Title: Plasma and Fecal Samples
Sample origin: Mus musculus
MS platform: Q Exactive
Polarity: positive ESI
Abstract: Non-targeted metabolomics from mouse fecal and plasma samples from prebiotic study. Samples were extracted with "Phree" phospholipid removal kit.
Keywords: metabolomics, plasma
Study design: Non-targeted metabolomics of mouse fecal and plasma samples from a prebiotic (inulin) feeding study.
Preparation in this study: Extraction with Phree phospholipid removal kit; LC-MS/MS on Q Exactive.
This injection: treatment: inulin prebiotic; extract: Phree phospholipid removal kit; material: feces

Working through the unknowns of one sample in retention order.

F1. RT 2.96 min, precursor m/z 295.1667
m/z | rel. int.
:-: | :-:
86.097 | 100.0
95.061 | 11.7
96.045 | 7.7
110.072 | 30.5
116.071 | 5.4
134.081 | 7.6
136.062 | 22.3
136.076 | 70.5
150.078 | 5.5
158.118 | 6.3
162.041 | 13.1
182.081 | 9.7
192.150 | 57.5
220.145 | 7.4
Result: [M+H]+ of C15H22N2O4; a weak lead is Ile-Tyr, CCC(C)C(N)C(=O)NC(Cc1ccc(O)cc1)C(=O)O or something close to it. Likely class: Carboxylic acids and derivatives. A better scan would help confirm this.
Peak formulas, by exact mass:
- 182.081 = C9H12NO3+ loss of C6H11NO
- 158.118 = C8H16NO2+ loss of C7H7NO2
- 136.076 = C8H10NO+ loss of C7H13NO3
- 134.081 = C5H12NO3+ loss of C10H11NO
- 116.071 = C5H10NO2+ loss of C10H13NO2
- 96.045 = C5H6NO+ loss of C10H17NO3
- 95.061 = C5H7N2+
- 86.097 = C5H12N+
Ranked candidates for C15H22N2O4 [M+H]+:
- H-Leu-Tyr-OH, CC(C)CC(N)C(=O)NC(Cc1ccc(O)cc1)C(=O)O: 0.28
- Ile-Tyr, CCC(C)C(N)C(=O)NC(Cc1ccc(O)cc1)C(=O)O: 0.04
- H-Tyr-Leu-OH, CC(C)CC(NC(=O)C(N)Cc1ccc(O)cc1)C(=O)O: 0.04
- none of these: 0.64

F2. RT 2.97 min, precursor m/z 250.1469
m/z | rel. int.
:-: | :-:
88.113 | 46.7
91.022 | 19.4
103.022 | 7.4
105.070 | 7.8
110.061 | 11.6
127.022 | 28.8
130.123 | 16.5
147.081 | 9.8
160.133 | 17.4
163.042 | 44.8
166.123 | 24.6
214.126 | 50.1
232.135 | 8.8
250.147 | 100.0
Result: Precursor loses 2 H2O to 214.126. Tentative formulas, best first: C11H24NO3S+ (83% of fragment height). Top candidate: [M+H]+ of C11H23NO3S. If C11H24NO3S+: fragments: 214.126 C11H20NOS+, 166.123 C10H16NO+, 163.042 C6H11O3S+, 160.133 C8H18NO2+, 130.123 C7H16NO+, 127.022 C6H7OS+, 110.061 C6H8NO+, 105.070 C8H9+, 103.022 C4H7OS+, 91.022 C3H7OS+, 88.113 C5H14N+. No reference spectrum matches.

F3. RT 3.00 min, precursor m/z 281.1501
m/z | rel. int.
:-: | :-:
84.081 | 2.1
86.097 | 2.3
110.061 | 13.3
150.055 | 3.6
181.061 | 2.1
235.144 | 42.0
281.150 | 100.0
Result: Ion formula probably C14H21N2O4+. A better scan would help confirm this.
Peak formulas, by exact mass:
- 281.150 = C14H21N2O4+ precursor
- 235.144 = C13H19N2O2+ loss of CH2O2
- 181.061 = C8H9N2O3+ loss of C6H12O
- 150.055 = C8H8NO2+ loss of C6H13NO2
- 110.061 = C6H8NO+ loss of C8H13NO3
- 86.097 = C5H12N+ loss of C9H9NO4
- 84.081 = C5H10N+ loss of C9H11NO4

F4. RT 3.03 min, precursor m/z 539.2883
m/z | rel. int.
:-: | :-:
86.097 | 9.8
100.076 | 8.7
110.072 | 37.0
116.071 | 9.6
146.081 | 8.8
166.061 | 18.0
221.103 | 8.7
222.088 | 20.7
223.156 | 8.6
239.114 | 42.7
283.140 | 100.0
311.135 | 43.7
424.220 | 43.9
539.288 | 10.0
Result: By mass alone: 146.081 C6H12NO3+, 116.071 C5H10NO2+, 100.076 C5H10NO+, 86.097 C5H12N+. No confident formula. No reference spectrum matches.

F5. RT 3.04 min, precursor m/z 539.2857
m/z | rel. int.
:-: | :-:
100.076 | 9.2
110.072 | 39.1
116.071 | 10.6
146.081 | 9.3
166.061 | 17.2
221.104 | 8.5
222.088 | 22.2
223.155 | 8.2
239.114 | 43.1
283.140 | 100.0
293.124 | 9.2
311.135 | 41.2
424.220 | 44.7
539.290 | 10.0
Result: Ion formula probably C24H39N6O8+.
Peak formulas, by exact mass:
- 424.220 = C19H30N5O6+ loss of C5H9NO2
- 311.135 = C13H19N4O5+
- 222.088 = C10H12N3O3+
- 221.104 = C10H13N4O2+
- 166.061 = C7H8N3O2+
- 146.081 = C6H12NO3+
- 116.071 = C5H10NO2+
- 110.072 = C5H8N3+
- 100.076 = C5H10NO+

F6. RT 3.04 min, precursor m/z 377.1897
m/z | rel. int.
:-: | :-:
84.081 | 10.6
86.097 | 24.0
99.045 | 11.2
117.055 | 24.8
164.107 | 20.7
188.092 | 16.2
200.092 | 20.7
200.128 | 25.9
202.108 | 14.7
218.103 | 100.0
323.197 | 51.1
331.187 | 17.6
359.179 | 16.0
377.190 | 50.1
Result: Precursor loses H2O to 359.179. By mass alone: 117.055 C5H9O3+, 99.045 C5H7O2+, 86.097 C5H12N+, 84.081 C5H10N+. Possible markers: 86.097 (leucine or isoleucine immonium). No confident formula. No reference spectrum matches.

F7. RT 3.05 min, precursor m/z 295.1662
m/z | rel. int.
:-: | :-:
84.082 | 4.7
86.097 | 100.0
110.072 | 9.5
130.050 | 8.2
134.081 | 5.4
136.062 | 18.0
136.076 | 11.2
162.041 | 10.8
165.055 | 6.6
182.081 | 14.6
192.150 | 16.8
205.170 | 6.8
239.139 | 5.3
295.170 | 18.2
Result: [M+H]+ of C15H22N2O4; a weak lead is H-Leu-Tyr-OH, CC(C)CC(N)C(=O)NC(Cc1ccc(O)cc1)C(=O)O or something close to it. Likely class: Carboxylic acids and derivatives.
Peak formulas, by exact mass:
- 239.139 = C12H19N2O3+ loss of C3H4O
- 205.170 = C13H21N2+ loss of C2H2O4
- 182.081 = C9H12NO3+ loss of C6H11NO
- 165.055 = C9H9O3+ loss of C6H14N2O
- 136.076 = C8H10NO+ loss of C7H13NO3
- 134.081 = C5H12NO3+ loss of C10H11NO
- 130.050 = C5H8NO3+ loss of C10H15NO
- 86.097 = C5H12N+
- 84.082 = C5H10N+
Ranked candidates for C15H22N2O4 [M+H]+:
- H-Leu-Tyr-OH, CC(C)CC(N)C(=O)NC(Cc1ccc(O)cc1)C(=O)O: 0.16
- Ile-Tyr, CCC(C)C(N)C(=O)NC(Cc1ccc(O)cc1)C(=O)O: 0.13
- none of these: 0.71

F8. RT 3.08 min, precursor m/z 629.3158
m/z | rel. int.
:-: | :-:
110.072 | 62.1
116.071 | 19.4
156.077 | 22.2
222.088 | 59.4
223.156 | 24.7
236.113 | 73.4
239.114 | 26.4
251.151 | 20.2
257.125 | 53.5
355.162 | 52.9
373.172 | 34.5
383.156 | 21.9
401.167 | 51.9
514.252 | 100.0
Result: By mass alone: 156.077 C6H10N3O2+, 116.071 C5H10NO2+. No confident formula. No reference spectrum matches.

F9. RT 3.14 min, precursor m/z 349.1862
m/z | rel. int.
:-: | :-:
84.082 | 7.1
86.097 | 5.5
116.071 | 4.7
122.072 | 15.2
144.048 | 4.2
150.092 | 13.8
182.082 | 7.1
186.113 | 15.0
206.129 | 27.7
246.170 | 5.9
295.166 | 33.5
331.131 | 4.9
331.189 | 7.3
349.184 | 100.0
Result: By mass alone: 116.071 C5H10NO2+, 86.097 C5H12N+, 84.082 C5H10N+. Possible markers: 86.097 (leucine or isoleucine immonium), 84.082 (lysine or pipecolate immonium). No confident formula. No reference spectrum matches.

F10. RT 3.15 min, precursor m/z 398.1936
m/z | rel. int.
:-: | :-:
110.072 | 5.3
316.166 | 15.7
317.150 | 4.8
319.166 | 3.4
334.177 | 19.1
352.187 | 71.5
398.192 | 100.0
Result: Ion formula probably C18H28N3O7+.
Peak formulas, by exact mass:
- 398.192 = C18H28N3O7+ precursor
- 352.187 = C17H26N3O5+ loss of CH2O2
- 334.177 = C17H24N3O4+ loss of CH2O2 + H2O
- 319.166 = C17H23N2O4+ loss of CH5NO3
- 317.150 = C17H21N2O4+ loss of CH7NO3
- 316.166 = C17H22N3O3+ loss of CH6O4
- 110.072 = C5H8N3+

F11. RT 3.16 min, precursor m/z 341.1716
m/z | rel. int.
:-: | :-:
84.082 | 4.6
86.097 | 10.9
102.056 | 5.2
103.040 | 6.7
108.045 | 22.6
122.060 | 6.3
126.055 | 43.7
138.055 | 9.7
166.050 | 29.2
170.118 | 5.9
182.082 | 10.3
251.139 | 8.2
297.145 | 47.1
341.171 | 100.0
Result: Likely metal adduct ion.

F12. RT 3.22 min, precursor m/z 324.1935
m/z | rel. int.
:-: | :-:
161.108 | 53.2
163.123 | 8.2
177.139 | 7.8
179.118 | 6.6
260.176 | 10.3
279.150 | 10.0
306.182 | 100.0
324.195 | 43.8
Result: Ion formula probably C16H26N3O4+. A better scan would help confirm this.
Peak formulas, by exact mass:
- 324.195 = C16H26N3O4+ precursor
- 306.182 = C16H24N3O3+ loss of H2O
- 260.176 = C15H22N3O+ loss of CH2O2 + H2O
- 179.118 = C10H15N2O+ loss of C6H11NO3
- 177.139 = C11H17N2+ loss of C5H9NO4
- 163.123 = C10H15N2+ loss of C6H11NO4
- 161.108 = C10H13N2+ loss of C6H13NO4

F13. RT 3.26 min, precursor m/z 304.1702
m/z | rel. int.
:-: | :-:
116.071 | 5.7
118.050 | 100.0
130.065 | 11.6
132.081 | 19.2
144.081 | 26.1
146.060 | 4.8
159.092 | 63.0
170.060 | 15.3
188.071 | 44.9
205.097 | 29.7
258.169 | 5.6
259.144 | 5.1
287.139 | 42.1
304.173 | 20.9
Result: By mass alone: 144.081 C10H10N+, 132.081 C9H10N+, 130.065 C9H8N+, 118.050 C4H8NO3+, 116.071 C5H10NO2+. No confident formula. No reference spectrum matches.

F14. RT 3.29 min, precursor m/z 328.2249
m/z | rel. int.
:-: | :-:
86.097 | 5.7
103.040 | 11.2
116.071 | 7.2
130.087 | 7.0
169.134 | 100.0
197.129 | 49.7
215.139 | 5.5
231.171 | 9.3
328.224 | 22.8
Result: Likely formula C16H29N3O4 ([M+H]+, ion C16H30N3O4+).
Peak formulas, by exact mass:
- 328.224 = C16H30N3O4+ precursor
- 231.171 = C11H23N2O3+ loss of C5H7NO
- 215.139 = C10H19N2O3+ loss of C6H11NO
- 197.129 = C10H17N2O2+ loss of C6H13NO2
- 169.134 = C9H17N2O+ loss of C7H13NO3
- 130.087 = C6H12NO2+ loss of C10H18N2O2
- 116.071 = C5H10NO2+
- 103.040 = C4H7O3+
- 86.097 = C5H12N+

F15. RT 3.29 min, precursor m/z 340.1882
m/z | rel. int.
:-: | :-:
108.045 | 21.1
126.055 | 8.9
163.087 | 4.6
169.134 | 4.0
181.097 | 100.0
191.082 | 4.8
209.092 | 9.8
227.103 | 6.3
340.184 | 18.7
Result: Likely formula C16H25N3O5 ([M+H]+, ion C16H26N3O5+). Likely class: Carboxylic acids and derivatives.
Peak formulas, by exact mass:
- 340.184 = C16H26N3O5+ precursor
- 227.103 = C10H15N2O4+ loss of C6H11NO
- 209.092 = C10H13N2O3+ loss of C6H13NO2
- 191.082 = C10H11N2O2+ loss of C6H15NO3
- 181.097 = C9H13N2O2+ loss of C7H13NO3
- 169.134 = C9H17N2O+ loss of C7H9NO4
- 163.087 = C9H11N2O+ loss of C7H15NO4
- 126.055 = C6H8NO2+
- 108.045 = C6H6NO+

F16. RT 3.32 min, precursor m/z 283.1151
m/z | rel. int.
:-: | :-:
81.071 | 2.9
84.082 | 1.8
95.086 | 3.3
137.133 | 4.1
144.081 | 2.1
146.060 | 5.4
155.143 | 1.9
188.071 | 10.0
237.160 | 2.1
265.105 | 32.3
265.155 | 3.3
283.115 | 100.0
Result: Ion formula probably C12H20NaO6+.
Peak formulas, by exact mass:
- 283.115 = C12H20NaO6+ precursor
- 265.105 = C12H18NaO5+ loss of H2O
- 155.143 = C10H19O+ loss of C2HNaO5
- 137.133 = C10H17+ loss of C2H3NaO6
- 95.086 = C7H11+ loss of C5H9NaO6
- 81.071 = C6H9+

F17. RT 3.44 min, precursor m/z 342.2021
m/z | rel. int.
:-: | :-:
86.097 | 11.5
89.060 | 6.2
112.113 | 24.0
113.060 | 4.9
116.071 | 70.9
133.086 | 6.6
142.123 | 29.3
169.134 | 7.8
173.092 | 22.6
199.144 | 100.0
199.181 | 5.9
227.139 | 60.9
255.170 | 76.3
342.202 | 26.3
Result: Likely formula C16H27N3O5 ([M+H]+, ion C16H28N3O5+).
Peak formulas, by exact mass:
- 342.202 = C16H28N3O5+ precursor
- 255.170 = C13H23N2O3+ loss of C3H5NO2
- 227.139 = C11H19N2O3+ loss of C5H9NO2
- 199.181 = C11H23N2O+ loss of C5H5NO4
- 199.144 = C10H19N2O2+ loss of C6H9NO3
- 173.092 = C7H13N2O3+ loss of C9H15NO2
- 169.134 = C9H17N2O+ loss of C7H11NO4
- 142.123 = C8H16NO+
- 133.086 = C6H13O3+
- 116.071 = C5H10NO2+
- 113.060 = C6H9O2+
- 112.113 = C7H14N+
- 89.060 = C4H9O2+
- 86.097 = C5H12N+

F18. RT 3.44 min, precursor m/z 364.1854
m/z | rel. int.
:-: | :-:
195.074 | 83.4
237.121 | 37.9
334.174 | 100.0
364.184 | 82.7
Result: Ion formula probably C16H27N3NaO5+.
Peak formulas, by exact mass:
- 364.184 = C16H27N3NaO5+ precursor
- 334.174 = C15H25N3NaO4+ loss of CH2O
- 237.121 = C10H18N2NaO3+ loss of C6H9NO2
- 195.074 = C7H12N2NaO3+ loss of C9H15NO2

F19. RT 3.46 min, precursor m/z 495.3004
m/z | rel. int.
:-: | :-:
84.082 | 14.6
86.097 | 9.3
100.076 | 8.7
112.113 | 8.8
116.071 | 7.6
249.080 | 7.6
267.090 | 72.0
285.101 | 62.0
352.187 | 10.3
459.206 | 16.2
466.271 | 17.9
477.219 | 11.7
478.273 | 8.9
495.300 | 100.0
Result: Precursor loses NH3 to 478.273. Tentative formulas, best first: C25H43N4O4S+ (73% of fragment height). Top candidate: [M+H]+ of C25H42N4O4S. If C25H43N4O4S+: fragment formulas: 478.273 C25H40N3O4S+, 285.101 C11H17N4O3S+, 267.090 C11H15N4O2S+, 249.080 C11H13N4OS+, 116.071 C5H10NO2+, 112.113 C7H14N+, 100.076 C5H10NO+, 86.097 C5H12N+, 84.082 C5H10N+. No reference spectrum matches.

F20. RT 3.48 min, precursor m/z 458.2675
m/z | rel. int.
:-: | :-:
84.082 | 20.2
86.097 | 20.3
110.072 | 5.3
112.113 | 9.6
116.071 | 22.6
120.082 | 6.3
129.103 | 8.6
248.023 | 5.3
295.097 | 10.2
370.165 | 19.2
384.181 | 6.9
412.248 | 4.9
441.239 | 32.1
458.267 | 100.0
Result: By mass alone: 120.082 C8H10N+, 116.071 C5H10NO2+, 112.113 C7H14N+, 86.097 C5H12N+, 84.082 C5H10N+. Possible markers: 120.082 (phenylalanine immonium), 86.097 (leucine or isoleucine immonium), 84.082 (lysine or pipecolate immonium). Tentative formulas, best first: C25H36N3O5+ (87% of fragment height). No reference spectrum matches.

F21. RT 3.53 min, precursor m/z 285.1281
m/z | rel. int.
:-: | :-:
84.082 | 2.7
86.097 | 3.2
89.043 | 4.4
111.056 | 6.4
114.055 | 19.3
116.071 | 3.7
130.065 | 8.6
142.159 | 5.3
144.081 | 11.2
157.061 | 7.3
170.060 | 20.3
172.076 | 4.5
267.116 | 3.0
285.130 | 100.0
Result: Tentative formulas, best first: C13H21N2O3S+ (90% of fragment height). Top candidate: [M+H]+ of C13H20N2O3S. If C13H21N2O3S+: main product ions: 267.116 C13H19N2O2S+, 172.076 C11H10NO+, 170.060 C11H8NO+, 157.061 C6H9N2O3+, 144.081 C10H10N+, 130.065 C9H8N+, 116.071 C5H10NO2+, 114.055 C5H8NO2+, 111.056 C5H7N2O+, 89.043 C4H9S+, 86.097 C5H12N+, 84.082 C5H10N+. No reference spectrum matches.

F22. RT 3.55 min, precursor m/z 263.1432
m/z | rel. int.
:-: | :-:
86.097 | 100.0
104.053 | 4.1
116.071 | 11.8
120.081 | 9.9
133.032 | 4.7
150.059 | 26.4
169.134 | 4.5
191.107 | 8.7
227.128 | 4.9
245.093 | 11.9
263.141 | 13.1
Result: Likely Leu-met, CSCCC(NC(=O)C(N)CC(C)C)C(=O)O or a close isomer (C11H22N2O3S, [M+H]+). Likely class: Carboxylic acids and derivatives.
Peak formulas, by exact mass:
- 263.141 = C11H23N2O3S+ precursor
- 169.134 = C9H17N2O+ loss of C2H6O2S
- 150.059 = C5H12NO2S+ loss of C6H11NO
- 133.032 = C5H9O2S+ loss of C6H14N2O
- 120.081 = C8H10N+ loss of C3H13NO3S
- 116.071 = C5H10NO2+ loss of C6H13NOS
- 104.053 = C4H10NS+ loss of C7H13NO3
- 86.097 = C5H12N+ loss of C6H11NO3S
Ranked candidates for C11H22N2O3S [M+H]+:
- Leu-met, CSCCC(NC(=O)C(N)CC(C)C)C(=O)O: 0.18
- H-Ile-Met-OH, CCC(C)C(N)C(=O)NC(CCSC)C(=O)O: 0.07
- none of these: 0.75

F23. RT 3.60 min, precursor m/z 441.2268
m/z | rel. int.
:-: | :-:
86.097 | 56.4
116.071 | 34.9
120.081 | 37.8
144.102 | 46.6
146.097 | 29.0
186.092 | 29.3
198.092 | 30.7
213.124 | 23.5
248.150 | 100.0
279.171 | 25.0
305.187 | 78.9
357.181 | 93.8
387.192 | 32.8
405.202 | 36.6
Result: By mass alone: 146.097 C10H12N+, 120.081 C8H10N+, 116.071 C5H10NO2+, 86.097 C5H12N+. Possible markers: 120.081 (phenylalanine immonium), 86.097 (leucine or isoleucine immonium). No confident formula. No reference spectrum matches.

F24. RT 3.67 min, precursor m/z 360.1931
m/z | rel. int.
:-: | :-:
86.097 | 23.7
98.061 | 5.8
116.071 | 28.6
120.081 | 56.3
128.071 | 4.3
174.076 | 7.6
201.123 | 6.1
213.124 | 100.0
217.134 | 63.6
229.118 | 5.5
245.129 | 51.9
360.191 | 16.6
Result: Likely Phe-Pro-Pro, NC(Cc1ccccc1)C(=O)N1CCCC1C(=O)N1CCCC1C(=O)O or a close isomer (C19H25N3O4, [M+H]+). Likely class: Polypeptides.
Peak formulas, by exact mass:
- 360.191 = C19H26N3O4+ precursor
- 245.129 = C14H17N2O2+ loss of C5H9NO2
- 229.118 = C10H17N2O4+ loss of C9H9N
- 217.134 = C13H17N2O+ loss of C6H9NO3
- 213.124 = C10H17N2O3+ loss of C9H9NO
- 201.123 = C9H17N2O3+ loss of C10H9NO
- 174.076 = C7H12NO4+ loss of C12H14N2
- 128.071 = C6H10NO2+
- 120.081 = C8H10N+
- 116.071 = C5H10NO2+
- 98.061 = C5H8NO+
- 86.097 = C5H12N+
Ranked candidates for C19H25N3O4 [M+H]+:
- Phe-Pro-Pro, NC(Cc1ccccc1)C(=O)N1CCCC1C(=O)N1CCCC1C(=O)O: 0.76
- none of these: 0.24

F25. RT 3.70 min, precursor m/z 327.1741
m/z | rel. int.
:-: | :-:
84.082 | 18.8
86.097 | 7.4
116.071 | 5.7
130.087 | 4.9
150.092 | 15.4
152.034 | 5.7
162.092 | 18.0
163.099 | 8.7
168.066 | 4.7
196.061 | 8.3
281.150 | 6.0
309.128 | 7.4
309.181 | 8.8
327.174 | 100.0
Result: Tentative formulas, best first: C16H27N2O3S+ (75% of fragment height). Top candidate: [M+H]+ of C16H26N2O3S. If C16H27N2O3S+: assigned ions: 168.066 C8H10NO3+, 162.092 C10H12NO+, 152.034 C7H6NO3+, 150.092 C9H12NO+, 130.087 C6H12NO2+, 116.071 C5H10NO2+, 86.097 C5H12N+, 84.082 C5H10N+. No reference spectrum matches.

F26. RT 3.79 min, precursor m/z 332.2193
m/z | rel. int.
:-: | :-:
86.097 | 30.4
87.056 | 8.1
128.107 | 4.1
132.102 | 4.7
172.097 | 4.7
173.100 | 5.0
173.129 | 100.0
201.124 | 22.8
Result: [M+H]+ of C15H29N3O5; a weak lead is Ser-Ile-Leu, CCC(C)C(NC(=O)C(N)CO)C(=O)NC(CC(C)C)C(=O)O or something close to it. Likely class: Carboxylic acids and derivatives.
Peak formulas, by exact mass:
- 201.124 = C9H17N2O3+ loss of C6H13NO2
- 173.129 = C8H17N2O2+ loss of C7H13NO3
- 172.097 = C8H14NO3+ loss of C7H16N2O2
- 132.102 = C6H14NO2+
- 128.107 = C7H14NO+
- 87.056 = C3H7N2O+
- 86.097 = C5H12N+
Ranked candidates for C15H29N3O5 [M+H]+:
- Ser-Ile-Ile, CCC(C)C(NC(=O)C(NC(=O)C(N)CO)C(C)CC)C(=O)O: 0.16
- Ser-Ile-Leu, CCC(C)C(NC(=O)C(N)CO)C(=O)NC(CC(C)C)C(=O)O: 0.10
- Ser-Leu-Leu, CC(C)CC(NC(=O)C(CC(C)C)NC(=O)C(N)CO)C(=O)O: 0.04
- Ser-Leu-Ile, CCC(C)C(NC(=O)C(CC(C)C)NC(=O)C(N)CO)C(=O)O: 0.04
- none of these: 0.66

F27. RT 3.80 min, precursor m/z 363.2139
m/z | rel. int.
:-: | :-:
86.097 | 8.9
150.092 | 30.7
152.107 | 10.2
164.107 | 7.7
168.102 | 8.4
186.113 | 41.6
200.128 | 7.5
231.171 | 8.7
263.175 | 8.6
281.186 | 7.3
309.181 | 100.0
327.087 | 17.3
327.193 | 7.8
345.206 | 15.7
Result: Likely formula C16H30N2O7 ([M+H]+, ion C16H31N2O7+).
Peak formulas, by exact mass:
- 327.193 = C16H27N2O5+ loss of 2 H2O
- 309.181 = C16H25N2O4+ loss of 3 H2O
- 281.186 = C15H25N2O3+ loss of CH6O4
- 263.175 = C15H23N2O2+ loss of CH8O5
- 231.171 = C11H23N2O3+ loss of C5H8O4
- 200.128 = C10H18NO3+ loss of C6H13NO4
- 186.113 = C9H16NO3+ loss of C7H15NO4
- 168.102 = C9H14NO2+ loss of C7H17NO5
- 164.107 = C10H14NO+ loss of C6H17NO6
- 152.107 = C9H14NO+
- 150.092 = C9H12NO+
- 86.097 = C5H12N+

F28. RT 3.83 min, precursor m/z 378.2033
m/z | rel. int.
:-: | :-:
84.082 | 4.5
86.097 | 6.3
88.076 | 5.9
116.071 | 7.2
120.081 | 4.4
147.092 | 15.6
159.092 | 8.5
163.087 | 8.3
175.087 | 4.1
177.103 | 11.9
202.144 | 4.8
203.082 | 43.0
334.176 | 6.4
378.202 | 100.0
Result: Ion formula probably C19H28N3O5+. This ion alone may not settle the call.
Peak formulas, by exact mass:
- 378.202 = C19H28N3O5+ precursor
- 334.176 = C17H24N3O4+ loss of C2H4O
- 203.082 = C11H11N2O2+ loss of C8H17NO3
- 202.144 = C10H20NO3+ loss of C9H8N2O2
- 177.103 = C10H13N2O+
- 175.087 = C10H11N2O+
- 163.087 = C9H11N2O+
- 159.092 = C10H11N2+
- 147.092 = C9H11N2+
- 120.081 = C8H10N+
- 116.071 = C5H10NO2+
- 88.076 = C4H10NO+
- 86.097 = C5H12N+
- 84.082 = C5H10N+

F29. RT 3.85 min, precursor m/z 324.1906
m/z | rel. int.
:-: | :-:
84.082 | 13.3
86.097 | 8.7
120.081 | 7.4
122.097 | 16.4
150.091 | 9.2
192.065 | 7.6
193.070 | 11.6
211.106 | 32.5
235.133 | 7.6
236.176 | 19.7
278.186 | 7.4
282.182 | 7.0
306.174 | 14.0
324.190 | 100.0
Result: Precursor loses CH2O2 to 278.186. By mass alone: 122.097 C8H12N+, 120.081 C8H10N+, 86.097 C5H12N+, 84.082 C5H10N+. Possible markers: 120.081 (phenylalanine immonium), 86.097 (leucine or isoleucine immonium), 84.082 (lysine or pipecolate immonium). No confident formula. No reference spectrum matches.
